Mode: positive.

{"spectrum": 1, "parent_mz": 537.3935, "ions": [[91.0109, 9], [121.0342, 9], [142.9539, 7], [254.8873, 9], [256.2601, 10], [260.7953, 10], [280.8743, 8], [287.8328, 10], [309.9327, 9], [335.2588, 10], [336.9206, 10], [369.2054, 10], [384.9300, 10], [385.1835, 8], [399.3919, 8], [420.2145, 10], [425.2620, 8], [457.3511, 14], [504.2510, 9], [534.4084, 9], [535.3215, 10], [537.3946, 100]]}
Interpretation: Tentative composition C35H53O4+. RT 490 s.

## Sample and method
Acquired on: maXis
This injection: run type: pooled QC; method: C18 reverse phase, ESI positive, maXis impact HD
Data set: GF vs. SPF Mouse Duodenum
Keywords: duodenum, bile acid, mice
